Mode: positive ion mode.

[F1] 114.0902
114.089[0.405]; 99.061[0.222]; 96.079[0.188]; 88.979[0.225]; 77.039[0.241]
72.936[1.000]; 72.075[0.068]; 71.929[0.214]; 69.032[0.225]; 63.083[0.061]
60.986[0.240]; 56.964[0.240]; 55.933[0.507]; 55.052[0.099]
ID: C6H12NO+; most likely C6H11NO as [M+H]+. No structure assigned. Much of the strong signal is not assigned to this ion. RT 14.6 min.

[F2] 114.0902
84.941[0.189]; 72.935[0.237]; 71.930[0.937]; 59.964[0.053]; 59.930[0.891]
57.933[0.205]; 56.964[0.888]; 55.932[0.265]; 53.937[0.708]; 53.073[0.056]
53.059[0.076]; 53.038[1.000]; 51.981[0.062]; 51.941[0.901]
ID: The ion is C6H12NO+. Much of the strong signal is not assigned to this ion. RT 14.6 min.

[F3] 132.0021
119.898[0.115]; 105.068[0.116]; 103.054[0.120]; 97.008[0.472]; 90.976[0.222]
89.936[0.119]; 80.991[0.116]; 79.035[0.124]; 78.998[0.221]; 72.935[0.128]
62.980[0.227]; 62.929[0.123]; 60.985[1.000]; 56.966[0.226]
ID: Likely inorganic or metal-containing ion. A better scan would help confirm this. Confidence 0.78. RT 14.6 min.

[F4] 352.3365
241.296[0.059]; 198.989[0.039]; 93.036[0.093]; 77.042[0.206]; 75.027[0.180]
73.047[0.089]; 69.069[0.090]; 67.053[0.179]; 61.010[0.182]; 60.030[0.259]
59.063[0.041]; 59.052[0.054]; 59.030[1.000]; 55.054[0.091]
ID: Fragments with one fitting formula: 69.069 C5H9+, 55.054 C4H7+. No confident formula. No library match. RT 14.7 min.

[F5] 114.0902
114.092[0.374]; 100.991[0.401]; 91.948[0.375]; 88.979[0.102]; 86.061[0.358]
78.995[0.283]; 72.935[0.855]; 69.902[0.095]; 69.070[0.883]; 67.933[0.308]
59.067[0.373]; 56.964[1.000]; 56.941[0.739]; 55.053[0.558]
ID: Best ion formula, uncertain: C6H12NO+. Much of the strong signal is not assigned to this ion. RT 14.7 min.

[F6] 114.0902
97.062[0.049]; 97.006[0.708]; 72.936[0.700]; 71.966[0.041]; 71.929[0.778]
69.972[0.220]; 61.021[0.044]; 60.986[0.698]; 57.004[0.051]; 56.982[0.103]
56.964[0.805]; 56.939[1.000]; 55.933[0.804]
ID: Likely inorganic or metal-containing ion. Confidence 0.80. RT 14.7 min.

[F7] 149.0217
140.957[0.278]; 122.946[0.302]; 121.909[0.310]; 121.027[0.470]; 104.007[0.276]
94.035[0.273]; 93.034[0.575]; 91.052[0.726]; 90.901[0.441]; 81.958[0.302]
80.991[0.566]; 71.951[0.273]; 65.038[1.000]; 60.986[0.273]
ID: The ion is C8H5O3+. Much of the strong signal is not assigned to this ion. RT 14.7 min.

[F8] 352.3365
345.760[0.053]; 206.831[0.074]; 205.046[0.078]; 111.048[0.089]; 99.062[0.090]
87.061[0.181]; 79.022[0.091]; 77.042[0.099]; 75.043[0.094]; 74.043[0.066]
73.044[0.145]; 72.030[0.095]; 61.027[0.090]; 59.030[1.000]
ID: Fragments with one fitting formula: 75.043 C3H7O2+, 61.027 C2H5O2+. No confident formula. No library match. RT 14.8 min.

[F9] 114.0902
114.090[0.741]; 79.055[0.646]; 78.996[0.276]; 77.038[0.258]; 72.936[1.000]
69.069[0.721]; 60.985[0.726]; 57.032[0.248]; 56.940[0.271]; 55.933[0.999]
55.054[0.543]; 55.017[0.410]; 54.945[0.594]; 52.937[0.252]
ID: The ion is C6H12NO+. A better scan would help confirm this. Much of the strong signal is not assigned to this ion. RT 14.8 min.

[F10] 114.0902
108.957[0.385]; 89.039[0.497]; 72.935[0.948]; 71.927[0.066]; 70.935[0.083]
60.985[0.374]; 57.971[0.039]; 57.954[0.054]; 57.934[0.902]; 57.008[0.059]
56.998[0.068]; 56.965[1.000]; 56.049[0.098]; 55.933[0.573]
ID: Likely inorganic or metal-containing ion. Confidence 0.80. RT 14.8 min.

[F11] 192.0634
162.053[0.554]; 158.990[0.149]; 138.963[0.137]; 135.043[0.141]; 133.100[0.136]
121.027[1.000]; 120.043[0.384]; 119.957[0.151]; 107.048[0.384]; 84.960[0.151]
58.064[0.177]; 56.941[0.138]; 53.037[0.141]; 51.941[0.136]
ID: C10H10NO3+; most likely C10H9NO3 as [M+H]+. No structure assigned. Confidence 0.79. RT 14.8 min.
Candidates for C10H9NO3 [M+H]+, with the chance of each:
4-[5-(hydroxymethyl)-1,3-oxazol-2-yl]phenol, OCc1cnc(-c2ccc(O)cc2)o1, p=0.10
3-[5-(hydroxymethyl)-1,3-oxazol-2-yl]phenol, OCc1cnc(-c2cccc(O)c2)o1, p=0.03
other, p=0.87
Peak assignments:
53.037 = C4H5+
107.048 = C7H7O+
120.043 = C7H6NO+
121.027 = C7H5O2+
135.043 = C8H7O2+
162.053 = C9H8NO2+

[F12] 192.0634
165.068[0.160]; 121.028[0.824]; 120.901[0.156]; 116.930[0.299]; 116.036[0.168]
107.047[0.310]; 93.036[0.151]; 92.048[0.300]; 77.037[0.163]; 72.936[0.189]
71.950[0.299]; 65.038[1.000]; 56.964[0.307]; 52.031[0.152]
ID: C10H10NO3+; most likely C10H9NO3 as [M+H]+. No structure assigned. Confidence 0.78. RT 14.8 min.
Peak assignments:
65.038 = C5H5+
77.037 = C6H5+
92.048 = C6H6N+
121.028 = C7H5O2+

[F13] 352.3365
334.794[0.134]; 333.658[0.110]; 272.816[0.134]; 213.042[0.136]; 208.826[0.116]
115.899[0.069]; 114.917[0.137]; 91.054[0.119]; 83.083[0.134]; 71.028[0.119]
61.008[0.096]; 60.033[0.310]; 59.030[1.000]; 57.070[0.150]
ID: Fragments with one fitting formula: 91.054 C7H7+, 57.070 C4H9+. No confident formula. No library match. RT 14.9 min.

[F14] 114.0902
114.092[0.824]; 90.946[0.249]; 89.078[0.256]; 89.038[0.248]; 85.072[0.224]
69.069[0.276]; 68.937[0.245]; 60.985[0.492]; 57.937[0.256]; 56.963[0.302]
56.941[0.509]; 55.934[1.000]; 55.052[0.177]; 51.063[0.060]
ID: Likely inorganic or metal-containing ion. Confidence 0.80. RT 14.9 min.

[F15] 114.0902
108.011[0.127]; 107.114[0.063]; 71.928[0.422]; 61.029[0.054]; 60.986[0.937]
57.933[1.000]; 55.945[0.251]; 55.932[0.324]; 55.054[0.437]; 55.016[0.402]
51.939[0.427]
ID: Best ion formula, uncertain: C6H12NO+. Much of the strong signal is not assigned to this ion. RT 14.9 min.

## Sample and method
Species: Brachypodium distachyon
Instrument: 6520 Quadrupole Time-of-Flight LC/MS
Preparation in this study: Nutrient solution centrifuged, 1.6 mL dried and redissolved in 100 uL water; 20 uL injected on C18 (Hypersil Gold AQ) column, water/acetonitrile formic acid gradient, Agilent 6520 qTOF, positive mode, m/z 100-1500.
Sample: strain: Bd21 and SBW25; material: plant growth solution
Data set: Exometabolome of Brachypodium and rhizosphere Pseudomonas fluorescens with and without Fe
